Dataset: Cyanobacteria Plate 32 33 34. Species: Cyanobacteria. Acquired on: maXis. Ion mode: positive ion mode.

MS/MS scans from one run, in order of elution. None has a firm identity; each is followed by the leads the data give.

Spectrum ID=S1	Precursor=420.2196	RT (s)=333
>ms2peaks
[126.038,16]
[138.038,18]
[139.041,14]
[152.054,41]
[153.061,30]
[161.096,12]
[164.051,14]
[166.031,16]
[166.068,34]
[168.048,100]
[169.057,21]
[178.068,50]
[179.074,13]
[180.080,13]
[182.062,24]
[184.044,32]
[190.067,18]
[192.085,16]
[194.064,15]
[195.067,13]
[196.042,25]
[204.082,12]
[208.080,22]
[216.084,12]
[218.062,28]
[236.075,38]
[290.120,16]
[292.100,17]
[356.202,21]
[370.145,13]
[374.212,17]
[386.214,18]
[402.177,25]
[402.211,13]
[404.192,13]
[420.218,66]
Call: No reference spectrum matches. No formula scored well. Mass differences fit CH2O2 to 374.212, CH2O2 + H2O to 356.202.

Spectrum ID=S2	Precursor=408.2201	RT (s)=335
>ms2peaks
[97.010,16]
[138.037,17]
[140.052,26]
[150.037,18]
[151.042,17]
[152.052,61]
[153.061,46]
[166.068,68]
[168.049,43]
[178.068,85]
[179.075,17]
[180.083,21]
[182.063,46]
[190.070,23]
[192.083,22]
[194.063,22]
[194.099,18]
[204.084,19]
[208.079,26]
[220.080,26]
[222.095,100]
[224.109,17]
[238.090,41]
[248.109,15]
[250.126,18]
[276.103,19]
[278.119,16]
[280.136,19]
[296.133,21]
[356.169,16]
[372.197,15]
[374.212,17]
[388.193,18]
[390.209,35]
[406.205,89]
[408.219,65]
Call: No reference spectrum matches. Tentative formulas, best first: C22H34NO4S+ 0.76. Under C22H34NO4S+: main product ions: 390.209 C22H32NO3S+, 372.197 C22H30NO2S+, 356.169 C21H26NO2S+, 296.133 C15H22NO3S+, 280.136 C15H22NO2S+, 278.119 C15H20NO2S+, 276.103 C15H18NO2S+, 250.126 C14H20NOS+, 248.109 C14H18NOS+, 238.090 C12H16NO2S+, 222.095 C12H16NOS+, 220.080 C12H14NOS+, 204.084 C12H14NS+, 194.099 C11H16NS+, 194.063 C10H12NOS+, 192.083 C11H14NS+, 182.063 C9H12NOS+, 179.075 C7H15O3S+, 151.042 C5H11O3S+, 150.037 C8H8NS+, 97.010 C5H5S+. Mass differences fit H2O to 390.209, 2 H2O to 372.197.

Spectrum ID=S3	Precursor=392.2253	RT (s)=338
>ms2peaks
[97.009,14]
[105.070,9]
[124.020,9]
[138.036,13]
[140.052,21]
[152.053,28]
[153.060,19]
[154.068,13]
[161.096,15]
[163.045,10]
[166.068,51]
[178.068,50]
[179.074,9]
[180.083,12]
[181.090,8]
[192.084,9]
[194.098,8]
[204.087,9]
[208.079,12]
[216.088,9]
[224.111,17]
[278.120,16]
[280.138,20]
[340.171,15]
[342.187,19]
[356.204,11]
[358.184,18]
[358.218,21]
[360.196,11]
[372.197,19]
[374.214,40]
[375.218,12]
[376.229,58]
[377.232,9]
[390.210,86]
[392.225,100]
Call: Ion formula probably C22H34NO3S+. Confidence 0.77.
Annotated peaks: 105.070 = C8H9+; 161.096 = C11H13O+; 163.045 = C9H9NS+•; 181.090 = C7H17O3S+; 192.084 = C11H14NS+; 278.120 = C15H20NO2S+; 280.138 = C15H22NO2S+; 340.171 = C21H26NOS+ loss of CH8O2; 342.187 = C21H28NOS+ loss of CH6O2; 356.204 = C22H30NOS+ loss of 2 H2O; 358.184 = C21H28NO2S+ loss of CH6O; 374.214 = C22H32NO2S+ loss of H2O; 392.225 = precursor

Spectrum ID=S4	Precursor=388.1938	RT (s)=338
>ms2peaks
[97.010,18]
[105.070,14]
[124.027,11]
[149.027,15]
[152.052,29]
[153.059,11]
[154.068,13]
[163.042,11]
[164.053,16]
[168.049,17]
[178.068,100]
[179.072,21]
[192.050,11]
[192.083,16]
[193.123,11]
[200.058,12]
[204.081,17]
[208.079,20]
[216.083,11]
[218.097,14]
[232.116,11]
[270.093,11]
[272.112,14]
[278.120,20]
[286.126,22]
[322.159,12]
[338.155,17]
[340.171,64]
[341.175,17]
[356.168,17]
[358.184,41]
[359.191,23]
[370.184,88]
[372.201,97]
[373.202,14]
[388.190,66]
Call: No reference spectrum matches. Tentative formulas, best first: C22H30NO3S+ 0.69. Top candidate: [M+H]+ of C22H29NO3S. Under C22H30NO3S+: main product ions: 370.184 C22H28NO2S+, 358.184 C21H28NO2S+, 356.168 C21H26NO2S+, 340.171 C21H26NOS+, 338.155 C21H24NOS+, 286.126 C17H20NOS+, 278.120 C15H20NO2S+, 272.112 C16H18NOS+, 270.093 C16H16NOS+, 232.116 C14H18NS+, 216.083 C13H14NS+, 204.081 C15H10N+, 193.123 C12H17O2+, 192.083 C11H14NS+, 164.053 C9H10NS+, 163.042 C6H11O3S+, 149.027 C5H9O3S+, 105.070 C8H9+, 97.010 C5H5S+. Mass differences fit H2O to 370.184, CH2O to 358.184, CH4O to 356.168.

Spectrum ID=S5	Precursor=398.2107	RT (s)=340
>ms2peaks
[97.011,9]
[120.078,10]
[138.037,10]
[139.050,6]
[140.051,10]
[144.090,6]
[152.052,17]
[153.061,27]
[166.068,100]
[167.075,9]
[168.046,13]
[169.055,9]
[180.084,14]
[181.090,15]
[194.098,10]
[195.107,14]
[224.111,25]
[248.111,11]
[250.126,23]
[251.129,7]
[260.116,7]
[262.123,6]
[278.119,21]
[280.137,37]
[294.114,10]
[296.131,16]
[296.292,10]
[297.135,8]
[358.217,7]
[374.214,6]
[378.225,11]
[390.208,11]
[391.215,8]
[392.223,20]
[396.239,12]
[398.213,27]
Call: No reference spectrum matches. Tentative formulas, best first: C19H32N3O4S+ 0.09. Fragments with one fitting formula: 139.050 C6H7N2O2+.

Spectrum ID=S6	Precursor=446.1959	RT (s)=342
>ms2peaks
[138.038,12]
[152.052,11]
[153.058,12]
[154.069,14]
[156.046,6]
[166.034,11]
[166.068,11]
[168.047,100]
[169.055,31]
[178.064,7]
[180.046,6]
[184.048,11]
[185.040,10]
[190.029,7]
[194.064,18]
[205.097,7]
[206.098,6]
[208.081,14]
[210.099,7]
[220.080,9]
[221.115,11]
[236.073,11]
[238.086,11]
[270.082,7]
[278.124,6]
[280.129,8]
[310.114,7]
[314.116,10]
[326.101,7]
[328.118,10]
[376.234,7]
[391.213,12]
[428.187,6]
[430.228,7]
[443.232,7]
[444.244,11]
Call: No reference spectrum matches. Tentative formulas, best first: C19H32N3O7S+ 0.30.

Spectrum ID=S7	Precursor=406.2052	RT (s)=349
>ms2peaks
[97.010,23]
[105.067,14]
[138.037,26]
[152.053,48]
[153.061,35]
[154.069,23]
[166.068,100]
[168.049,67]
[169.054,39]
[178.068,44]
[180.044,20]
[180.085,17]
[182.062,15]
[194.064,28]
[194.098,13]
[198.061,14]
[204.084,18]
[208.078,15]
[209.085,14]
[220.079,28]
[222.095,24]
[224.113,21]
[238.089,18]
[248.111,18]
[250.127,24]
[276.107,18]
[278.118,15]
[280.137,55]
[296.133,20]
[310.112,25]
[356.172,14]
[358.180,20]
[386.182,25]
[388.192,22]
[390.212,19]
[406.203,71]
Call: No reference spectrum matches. Tentative formulas, best first: C22H32NO4S+ 0.79. Top candidate: [M+H]+ of C22H31NO4S. Under C22H32NO4S+: fragments: 388.192 C22H30NO3S+, 310.112 C15H20NO4S+, 296.133 C15H22NO3S+, 280.137 C15H22NO2S+, 276.107 C15H18NO2S+, 250.127 C14H20NOS+, 248.111 C14H18NOS+, 238.089 C12H16NO2S+, 222.095 C12H16NOS+, 220.079 C12H14NOS+, 209.085 C8H17O4S+, 204.084 C12H14NS+, 194.064 C10H12NOS+, 182.062 C9H12NOS+, 97.010 C5H5S+.

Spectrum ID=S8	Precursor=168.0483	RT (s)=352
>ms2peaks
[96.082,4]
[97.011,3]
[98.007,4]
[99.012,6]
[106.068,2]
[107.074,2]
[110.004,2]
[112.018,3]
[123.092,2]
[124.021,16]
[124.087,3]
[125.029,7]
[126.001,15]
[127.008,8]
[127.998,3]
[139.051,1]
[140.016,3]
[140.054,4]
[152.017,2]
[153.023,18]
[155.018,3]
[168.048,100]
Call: C8H10NOS+; most likely C8H9NOS as [M+H]+. No structure assigned. Likely class: Azoles. Confidence 0.76.
Annotated peaks: 97.011 = C5H5S+ loss of C3H5NO; 98.007 = C4H4NS+ loss of C4H6O; 124.021 = C6H6NS+ loss of C2H4O; 125.029 = C6H7NS+•; 126.001 = C5H4NOS+ loss of C3H6; 127.008 = C5H5NOS+•; 140.016 = C6H6NOS+ loss of C2H4; 152.017 = C7H6NOS+ loss of CH4; 153.023 = C7H7NOS+•
Structure candidates for C8H9NOS [M+H]+, most likely first: 2-(2-methylcyclopropyl)-1,3-thiazole-5-carbaldehyde, CC1CC1c1ncc(C=O)s1 0.18; 2-(2-methylcyclopropyl)-1,3-thiazole-4-carbaldehyde, CC1CC1c1nc(C=O)cs1 0.04; 2-(cyclopropylmethyl)-1,3-thiazole-5-carbaldehyde, O=Cc1cnc(CC2CC2)s1 0.03; not listed 0.75

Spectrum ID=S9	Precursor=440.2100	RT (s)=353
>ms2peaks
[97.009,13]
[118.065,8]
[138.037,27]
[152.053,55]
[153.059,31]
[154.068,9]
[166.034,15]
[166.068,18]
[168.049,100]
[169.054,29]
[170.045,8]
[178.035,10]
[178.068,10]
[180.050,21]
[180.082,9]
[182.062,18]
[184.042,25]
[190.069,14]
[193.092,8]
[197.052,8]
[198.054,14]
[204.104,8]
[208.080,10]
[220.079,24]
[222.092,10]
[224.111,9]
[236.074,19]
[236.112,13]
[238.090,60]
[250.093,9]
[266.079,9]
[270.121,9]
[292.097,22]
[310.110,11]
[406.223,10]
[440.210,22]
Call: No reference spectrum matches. No formula scored well. Fragments with one fitting formula: 118.065 C8H8N+.

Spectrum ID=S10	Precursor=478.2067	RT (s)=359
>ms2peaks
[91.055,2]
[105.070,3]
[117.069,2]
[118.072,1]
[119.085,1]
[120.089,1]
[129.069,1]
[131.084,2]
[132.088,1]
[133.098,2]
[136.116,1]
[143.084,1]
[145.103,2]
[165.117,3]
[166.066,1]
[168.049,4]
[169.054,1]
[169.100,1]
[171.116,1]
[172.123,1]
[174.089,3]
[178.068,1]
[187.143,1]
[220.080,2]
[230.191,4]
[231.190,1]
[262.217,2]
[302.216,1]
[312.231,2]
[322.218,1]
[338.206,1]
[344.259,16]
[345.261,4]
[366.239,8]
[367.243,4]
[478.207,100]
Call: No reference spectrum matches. No formula scored well. Fragments with one fitting formula: 129.069 C10H9+, 119.085 C9H11+, 105.070 C8H9+, 91.055 C7H7+.

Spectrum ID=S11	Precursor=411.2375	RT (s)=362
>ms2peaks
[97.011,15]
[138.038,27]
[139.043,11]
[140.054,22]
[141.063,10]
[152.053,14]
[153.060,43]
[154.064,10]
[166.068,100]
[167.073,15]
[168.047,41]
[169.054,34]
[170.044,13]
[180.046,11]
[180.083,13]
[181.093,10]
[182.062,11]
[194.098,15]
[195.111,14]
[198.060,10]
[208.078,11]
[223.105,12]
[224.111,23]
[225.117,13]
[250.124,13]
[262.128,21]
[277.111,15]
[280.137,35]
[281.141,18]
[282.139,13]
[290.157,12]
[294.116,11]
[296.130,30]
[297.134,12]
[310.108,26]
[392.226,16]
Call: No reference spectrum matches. No formula scored well.

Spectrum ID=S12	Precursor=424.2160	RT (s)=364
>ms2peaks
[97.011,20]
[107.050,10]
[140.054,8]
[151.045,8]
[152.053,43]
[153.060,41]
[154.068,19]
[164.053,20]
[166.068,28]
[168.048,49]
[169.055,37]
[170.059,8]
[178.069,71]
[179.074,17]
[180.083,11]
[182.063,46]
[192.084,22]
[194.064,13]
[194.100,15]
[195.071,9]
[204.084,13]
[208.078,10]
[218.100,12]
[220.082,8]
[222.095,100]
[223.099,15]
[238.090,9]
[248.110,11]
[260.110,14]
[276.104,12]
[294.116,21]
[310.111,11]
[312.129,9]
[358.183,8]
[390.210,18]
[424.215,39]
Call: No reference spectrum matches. Tentative formulas, best first: C22H34NO5S+ 0.54. Top candidate: [M+H]+ of C22H33NO5S. Under C22H34NO5S+: fragment formulas: 358.183 C21H28NO2S+, 310.111 C15H20NO4S+, 294.116 C15H20NO3S+, 276.104 C15H18NO2S+, 260.110 C15H18NOS+, 248.110 C14H18NOS+, 238.090 C12H16NO2S+, 222.095 C12H16NOS+, 218.100 C13H16NS+, 204.084 C12H14NS+, 194.100 C11H16NS+, 194.064 C10H12NOS+, 192.084 C11H14NS+, 182.063 C9H12NOS+, 164.053 C9H10NS+, 107.050 C7H7O+, 97.011 C5H5S+.

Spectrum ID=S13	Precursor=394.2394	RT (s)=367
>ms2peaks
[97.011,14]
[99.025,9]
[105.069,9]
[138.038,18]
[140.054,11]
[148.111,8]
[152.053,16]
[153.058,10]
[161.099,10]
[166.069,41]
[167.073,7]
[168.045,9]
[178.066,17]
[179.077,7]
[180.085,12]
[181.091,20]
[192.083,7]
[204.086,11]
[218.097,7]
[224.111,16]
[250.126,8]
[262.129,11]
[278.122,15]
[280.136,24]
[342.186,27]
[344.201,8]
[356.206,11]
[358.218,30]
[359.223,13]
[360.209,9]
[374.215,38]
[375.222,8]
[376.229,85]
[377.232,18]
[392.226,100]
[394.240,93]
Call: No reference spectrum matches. Tentative formulas, best first: C22H36NO3S+ 0.23. Mass differences fit H2O to 376.229, 2 H2O to 358.218. Fragments with one fitting formula: 148.111 C10H14N+.

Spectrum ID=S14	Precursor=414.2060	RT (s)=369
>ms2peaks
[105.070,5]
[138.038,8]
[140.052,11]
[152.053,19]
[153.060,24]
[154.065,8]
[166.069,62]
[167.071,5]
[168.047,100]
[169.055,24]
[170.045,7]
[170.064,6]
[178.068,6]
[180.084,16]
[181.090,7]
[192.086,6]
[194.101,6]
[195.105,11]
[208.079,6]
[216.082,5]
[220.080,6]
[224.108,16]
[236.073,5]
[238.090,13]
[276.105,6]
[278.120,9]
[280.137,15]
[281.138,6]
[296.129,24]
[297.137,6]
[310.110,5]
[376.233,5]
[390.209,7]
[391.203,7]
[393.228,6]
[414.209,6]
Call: Ion formula probably C22H33NNaO3S+. Another ion of the same compound would help confirm this. Confidence 0.63.
Annotated peaks: 105.070 = C8H9+; 169.055 = C8H11NOS+•; 170.064 = C8H12NOS+; 195.105 = C8H19O3S+; 216.082 = C11H15NNaS+; 220.080 = C12H14NOS+; 236.073 = C12H14NO2S+; 238.090 = C12H16NO2S+; 276.105 = C15H18NO2S+; 278.120 = C15H20NO2S+; 280.137 = C15H22NO2S+; 296.129 = C13H23NNaO3S+; 414.209 = precursor

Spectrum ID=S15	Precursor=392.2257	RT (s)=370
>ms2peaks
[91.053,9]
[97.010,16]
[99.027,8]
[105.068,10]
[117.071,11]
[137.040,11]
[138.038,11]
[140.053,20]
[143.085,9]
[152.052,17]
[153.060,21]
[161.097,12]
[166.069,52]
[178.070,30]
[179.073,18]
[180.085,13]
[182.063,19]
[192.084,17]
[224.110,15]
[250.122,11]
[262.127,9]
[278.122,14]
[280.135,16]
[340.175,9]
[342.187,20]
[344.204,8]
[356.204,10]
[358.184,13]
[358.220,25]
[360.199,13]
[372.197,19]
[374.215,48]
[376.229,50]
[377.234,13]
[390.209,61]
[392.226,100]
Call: Ion formula probably C22H34NO3S+. Confidence 0.77.
Annotated peaks: 97.010 = C5H5S+; 99.027 = C5H7S+; 143.085 = C11H11+; 161.097 = C11H13O+; 182.063 = C9H12NOS+; 192.084 = C11H14NS+; 262.127 = C15H20NOS+; 278.122 = C15H20NO2S+; 280.135 = C15H22NO2S+; 340.175 = C21H26NOS+ loss of CH8O2; 342.187 = C21H28NOS+ loss of CH6O2; 344.204 = C21H30NOS+ loss of CH4O2; 356.204 = C22H30NOS+ loss of 2 H2O; 358.184 = C21H28NO2S+ loss of CH6O; 360.199 = C21H30NO2S+ loss of CH4O; 374.215 = C22H32NO2S+ loss of H2O; 392.226 = precursor

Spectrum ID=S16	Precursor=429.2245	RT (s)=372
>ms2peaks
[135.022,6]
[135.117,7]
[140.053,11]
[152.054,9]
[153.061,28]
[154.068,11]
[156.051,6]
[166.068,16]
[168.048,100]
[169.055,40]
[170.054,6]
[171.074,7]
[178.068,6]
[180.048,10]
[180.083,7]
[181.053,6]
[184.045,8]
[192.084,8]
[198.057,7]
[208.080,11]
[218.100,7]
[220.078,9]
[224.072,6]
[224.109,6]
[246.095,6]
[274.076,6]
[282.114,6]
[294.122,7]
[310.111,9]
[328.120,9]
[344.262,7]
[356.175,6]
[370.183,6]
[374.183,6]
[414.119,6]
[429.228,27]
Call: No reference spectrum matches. Tentative formulas, best first: C21H37N2O3S2+ 0.15. Fragments with one fitting formula: 135.117 C10H15+.
